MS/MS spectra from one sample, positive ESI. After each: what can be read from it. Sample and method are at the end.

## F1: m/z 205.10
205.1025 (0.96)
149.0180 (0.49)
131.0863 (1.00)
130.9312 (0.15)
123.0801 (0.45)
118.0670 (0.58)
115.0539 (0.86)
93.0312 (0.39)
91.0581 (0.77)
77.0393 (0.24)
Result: Fragments with one fitting formula: 115.0539 C9H7+. Retention time: 10.5 min.

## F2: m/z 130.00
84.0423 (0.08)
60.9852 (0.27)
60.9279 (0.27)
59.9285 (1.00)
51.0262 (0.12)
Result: Reads as inorganic or metal-containing ion. A better scan would help confirm this. Retention time: 10.5 min.

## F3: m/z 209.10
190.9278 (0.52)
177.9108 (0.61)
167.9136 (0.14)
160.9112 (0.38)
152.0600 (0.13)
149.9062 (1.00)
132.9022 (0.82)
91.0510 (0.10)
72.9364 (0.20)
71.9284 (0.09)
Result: Reads as inorganic or metal-containing ion. Retention time: 10.5 min.

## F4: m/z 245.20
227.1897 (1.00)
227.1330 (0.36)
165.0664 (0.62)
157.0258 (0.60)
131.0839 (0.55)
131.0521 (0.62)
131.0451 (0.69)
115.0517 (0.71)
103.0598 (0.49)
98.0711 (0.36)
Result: Reads as inorganic or metal-containing ion. A better scan would help confirm this. Retention time: 10.5 min.

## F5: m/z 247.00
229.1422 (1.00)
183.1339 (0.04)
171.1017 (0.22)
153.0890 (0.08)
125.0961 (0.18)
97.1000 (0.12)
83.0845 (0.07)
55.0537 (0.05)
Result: No confident match or formula. Retention time: 10.5 min.

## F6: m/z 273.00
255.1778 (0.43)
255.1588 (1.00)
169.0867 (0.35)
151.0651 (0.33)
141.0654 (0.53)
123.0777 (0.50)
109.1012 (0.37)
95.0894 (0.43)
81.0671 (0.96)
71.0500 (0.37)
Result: Unknown. Retention time: 10.5 min.

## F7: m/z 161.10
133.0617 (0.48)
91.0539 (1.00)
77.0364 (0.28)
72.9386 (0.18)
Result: Reads as inorganic or metal-containing ion. A better scan would help confirm this. Retention time: 10.5 min.

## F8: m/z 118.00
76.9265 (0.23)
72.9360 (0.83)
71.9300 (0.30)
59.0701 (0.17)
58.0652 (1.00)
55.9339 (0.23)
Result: Reads as inorganic or metal-containing ion. Retention time: 10.5 min.

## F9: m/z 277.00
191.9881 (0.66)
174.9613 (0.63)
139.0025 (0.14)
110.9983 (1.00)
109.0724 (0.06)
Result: Unknown. Retention time: 10.5 min.

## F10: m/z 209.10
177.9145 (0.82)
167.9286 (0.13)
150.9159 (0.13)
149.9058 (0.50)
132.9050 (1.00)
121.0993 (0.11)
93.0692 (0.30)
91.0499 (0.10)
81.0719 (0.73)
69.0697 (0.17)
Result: Reads as inorganic or metal-containing ion. A better scan would help confirm this. Retention time: 10.5 min.

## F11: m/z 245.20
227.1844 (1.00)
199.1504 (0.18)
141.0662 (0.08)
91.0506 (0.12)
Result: Reads as inorganic or metal-containing ion. A better scan would help confirm this. Retention time: 10.5 min.

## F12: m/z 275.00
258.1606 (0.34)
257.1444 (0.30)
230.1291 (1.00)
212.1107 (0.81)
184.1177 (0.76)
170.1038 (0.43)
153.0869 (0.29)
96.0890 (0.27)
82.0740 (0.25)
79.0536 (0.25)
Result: No confident match or formula. Retention time: 10.5 min.

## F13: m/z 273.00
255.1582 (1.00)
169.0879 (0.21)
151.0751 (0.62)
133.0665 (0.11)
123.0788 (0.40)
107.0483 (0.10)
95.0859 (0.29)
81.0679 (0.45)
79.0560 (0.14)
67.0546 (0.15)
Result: Fragments with one fitting formula: 67.0546 C5H7+. Retention time: 10.5 min.

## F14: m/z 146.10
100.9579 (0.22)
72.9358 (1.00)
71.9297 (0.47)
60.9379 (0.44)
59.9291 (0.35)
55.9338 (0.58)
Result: Reads as inorganic or metal-containing ion. Retention time: 10.6 min.

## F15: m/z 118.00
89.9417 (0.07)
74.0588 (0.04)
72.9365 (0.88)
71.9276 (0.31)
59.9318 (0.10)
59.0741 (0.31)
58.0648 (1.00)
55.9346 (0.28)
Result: Reads as inorganic or metal-containing ion. Retention time: 10.6 min.

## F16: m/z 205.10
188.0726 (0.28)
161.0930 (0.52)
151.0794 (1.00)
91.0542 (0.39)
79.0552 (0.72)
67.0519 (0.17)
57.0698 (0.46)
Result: Fragments with one fitting formula: 91.0542 C7H7+, 57.0698 C4H9+. Possible markers: 91.0542 (benzyl or tropylium). Retention time: 10.6 min.

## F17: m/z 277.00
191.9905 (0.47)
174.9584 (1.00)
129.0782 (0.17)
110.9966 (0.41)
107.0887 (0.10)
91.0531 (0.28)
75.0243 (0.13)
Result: Reads as inorganic or metal-containing ion. A better scan would help confirm this. Retention time: 10.6 min.

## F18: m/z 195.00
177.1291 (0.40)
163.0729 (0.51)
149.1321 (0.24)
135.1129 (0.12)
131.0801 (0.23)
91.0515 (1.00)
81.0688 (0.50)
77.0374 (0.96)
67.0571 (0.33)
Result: Not annotated. Retention time: 10.6 min.

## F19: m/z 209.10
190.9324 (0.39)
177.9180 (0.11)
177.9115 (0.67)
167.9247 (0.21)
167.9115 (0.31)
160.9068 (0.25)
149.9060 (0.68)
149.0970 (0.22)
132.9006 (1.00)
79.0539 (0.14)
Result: Reads as inorganic or metal-containing ion. Retention time: 10.6 min.

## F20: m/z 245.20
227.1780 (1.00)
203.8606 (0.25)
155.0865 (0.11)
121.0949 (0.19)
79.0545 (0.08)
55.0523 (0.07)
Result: Reads as inorganic or metal-containing ion. A better scan would help confirm this. Retention time: 10.6 min.

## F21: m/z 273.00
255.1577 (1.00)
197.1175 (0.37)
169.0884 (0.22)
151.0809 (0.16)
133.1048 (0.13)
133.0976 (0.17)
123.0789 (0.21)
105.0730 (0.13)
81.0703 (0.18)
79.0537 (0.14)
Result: Not annotated. Retention time: 10.6 min.

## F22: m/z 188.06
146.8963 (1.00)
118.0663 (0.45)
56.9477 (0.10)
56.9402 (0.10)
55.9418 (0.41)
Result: Reads as inorganic or metal-containing ion. A better scan would help confirm this. Retention time: 10.6 min.

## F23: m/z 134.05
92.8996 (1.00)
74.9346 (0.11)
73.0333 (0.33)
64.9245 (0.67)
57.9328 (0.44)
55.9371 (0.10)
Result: Reads as inorganic or metal-containing ion. Retention time: 10.6 min.

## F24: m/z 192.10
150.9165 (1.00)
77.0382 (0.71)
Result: Reads as inorganic or metal-containing ion. A better scan would help confirm this. Retention time: 10.6 min.

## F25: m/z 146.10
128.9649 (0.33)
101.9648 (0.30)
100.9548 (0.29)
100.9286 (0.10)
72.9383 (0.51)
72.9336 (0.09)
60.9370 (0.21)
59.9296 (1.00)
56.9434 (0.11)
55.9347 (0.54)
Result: Reads as inorganic or metal-containing ion. Retention time: 10.6 min.

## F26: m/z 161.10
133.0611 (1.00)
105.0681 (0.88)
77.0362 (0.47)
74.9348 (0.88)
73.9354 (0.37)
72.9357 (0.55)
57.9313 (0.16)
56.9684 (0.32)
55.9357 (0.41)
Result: Reads as inorganic or metal-containing ion. A better scan would help confirm this. Retention time: 10.6 min.

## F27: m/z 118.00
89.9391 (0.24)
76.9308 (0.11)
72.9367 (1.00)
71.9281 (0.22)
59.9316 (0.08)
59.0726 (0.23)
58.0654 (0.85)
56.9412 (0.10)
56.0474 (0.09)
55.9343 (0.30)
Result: Reads as inorganic or metal-containing ion. Retention time: 10.6 min.

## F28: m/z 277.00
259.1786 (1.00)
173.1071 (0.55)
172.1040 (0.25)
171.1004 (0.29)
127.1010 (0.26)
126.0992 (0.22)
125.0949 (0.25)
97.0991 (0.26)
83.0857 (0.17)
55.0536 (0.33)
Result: Reads as inorganic or metal-containing ion. A better scan would help confirm this. Retention time: 10.6 min.

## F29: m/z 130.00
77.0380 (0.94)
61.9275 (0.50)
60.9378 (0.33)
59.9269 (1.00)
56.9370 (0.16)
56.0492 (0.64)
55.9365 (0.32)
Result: Reads as inorganic or metal-containing ion. A better scan would help confirm this. The spectrum may be mixed. Retention time: 10.6 min.

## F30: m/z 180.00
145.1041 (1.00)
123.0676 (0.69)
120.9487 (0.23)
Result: Reads as inorganic or metal-containing ion. A better scan would help confirm this. Retention time: 10.6 min.

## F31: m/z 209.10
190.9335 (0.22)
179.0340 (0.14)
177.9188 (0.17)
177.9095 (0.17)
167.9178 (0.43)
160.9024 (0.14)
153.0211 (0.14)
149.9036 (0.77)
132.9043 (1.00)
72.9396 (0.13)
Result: Reads as inorganic or metal-containing ion. Retention time: 10.6 min.

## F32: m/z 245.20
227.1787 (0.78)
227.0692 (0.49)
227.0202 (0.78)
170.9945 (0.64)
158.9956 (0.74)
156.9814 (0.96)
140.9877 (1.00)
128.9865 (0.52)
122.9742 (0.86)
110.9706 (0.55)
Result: Reads as inorganic or metal-containing ion. A better scan would help confirm this. Retention time: 10.6 min.

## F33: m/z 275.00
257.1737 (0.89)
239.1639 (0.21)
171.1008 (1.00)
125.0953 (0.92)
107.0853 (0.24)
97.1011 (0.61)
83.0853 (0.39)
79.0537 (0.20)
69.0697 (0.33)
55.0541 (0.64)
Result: Fragments with one fitting formula: 69.0697 C5H9+, 55.0541 C4H7+. Retention time: 10.6 min.

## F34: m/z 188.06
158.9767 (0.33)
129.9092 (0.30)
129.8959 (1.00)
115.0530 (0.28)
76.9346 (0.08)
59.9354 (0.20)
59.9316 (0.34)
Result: Reads as inorganic or metal-containing ion. A better scan would help confirm this. Retention time: 10.6 min.

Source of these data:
Sample origin: Mus musculus
MS platform: ABI Sciex 5600 TripleTOF
Material: serum
Treatment: none (chow diet)
Genotype: wild type
This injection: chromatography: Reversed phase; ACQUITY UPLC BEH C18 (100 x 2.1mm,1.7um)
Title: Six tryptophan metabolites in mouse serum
